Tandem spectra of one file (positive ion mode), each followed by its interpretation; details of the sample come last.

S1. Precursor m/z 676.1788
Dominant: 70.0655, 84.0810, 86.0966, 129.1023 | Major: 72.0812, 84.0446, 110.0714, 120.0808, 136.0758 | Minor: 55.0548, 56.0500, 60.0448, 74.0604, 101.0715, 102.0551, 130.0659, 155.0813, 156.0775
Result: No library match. No confident formula. Fragments with one fitting formula: 136.0758 C8H10NO+, 129.1023 C6H13N2O+, 120.0808 C8H10N+, 110.0714 C5H8N3+, 86.0966 C5H12N+, 84.0810 C5H10N+, 84.0446 C4H6NO+, 74.0604 C3H8NO+, 72.0812 C4H10N+, 70.0655 C4H8N+, 60.0448 C2H6NO+, 56.0500 C3H6N+, 55.0548 C4H7+. Retention 4.2 min.

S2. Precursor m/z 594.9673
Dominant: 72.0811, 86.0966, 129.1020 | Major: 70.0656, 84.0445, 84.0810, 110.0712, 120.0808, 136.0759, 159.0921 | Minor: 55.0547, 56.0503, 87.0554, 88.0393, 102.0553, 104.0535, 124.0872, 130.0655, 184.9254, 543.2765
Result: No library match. No confident formula. Fragments with one fitting formula: 159.0921 C10H11N2+, 136.0759 C8H10NO+, 130.0655 C9H8N+, 120.0808 C8H10N+, 110.0712 C5H8N3+, 102.0553 C4H8NO2+, 88.0393 C3H6NO2+, 87.0554 C3H7N2O+, 86.0966 C5H12N+, 84.0810 C5H10N+, 84.0445 C4H6NO+, 72.0811 C4H10N+, 70.0656 C4H8N+, 55.0547 C4H7+. Retention 4.2 min.

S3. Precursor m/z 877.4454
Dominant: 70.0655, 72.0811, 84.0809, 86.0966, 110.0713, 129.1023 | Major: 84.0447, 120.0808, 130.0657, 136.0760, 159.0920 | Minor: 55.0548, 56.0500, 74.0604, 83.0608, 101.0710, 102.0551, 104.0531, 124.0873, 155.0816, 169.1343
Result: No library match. No confident formula. Fragments with one fitting formula: 159.0920 C10H11N2+, 136.0760 C8H10NO+, 130.0657 C9H8N+, 129.1023 C6H13N2O+, 120.0808 C8H10N+, 110.0713 C5H8N3+, 102.0551 C4H8NO2+, 101.0710 C4H9N2O+, 86.0966 C5H12N+, 84.0809 C5H10N+, 84.0447 C4H6NO+, 74.0604 C3H8NO+, 72.0811 C4H10N+, 70.0655 C4H8N+, 56.0500 C3H6N+, 55.0548 C4H7+. Retention 4.3 min.

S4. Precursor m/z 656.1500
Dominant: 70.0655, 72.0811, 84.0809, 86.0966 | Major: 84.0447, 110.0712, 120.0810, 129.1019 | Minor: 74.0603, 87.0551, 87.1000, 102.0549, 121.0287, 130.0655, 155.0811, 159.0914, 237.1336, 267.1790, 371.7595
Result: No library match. No confident formula. Fragments with one fitting formula: 159.0914 C10H11N2+, 130.0655 C9H8N+, 120.0810 C8H10N+, 110.0712 C5H8N3+, 102.0549 C4H8NO2+, 87.0551 C3H7N2O+, 86.0966 C5H12N+, 84.0809 C5H10N+, 84.0447 C4H6NO+, 74.0603 C3H8NO+, 72.0811 C4H10N+, 70.0655 C4H8N+. Retention 4.5 min.

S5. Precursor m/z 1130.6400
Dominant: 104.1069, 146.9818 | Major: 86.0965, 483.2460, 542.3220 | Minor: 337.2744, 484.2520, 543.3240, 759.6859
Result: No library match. No confident formula. Fragments with one fitting formula: 104.1069 C5H14NO+, 86.0965 C5H12N+. Retention 6.0 min.

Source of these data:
Species: Mus musculus
Instrument: Q Exactive
Method: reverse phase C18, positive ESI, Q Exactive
Extract: methanol-water (1:1)
Material: stomach
Dataset: ABX 3D Mouse Plates 1-16
Accession: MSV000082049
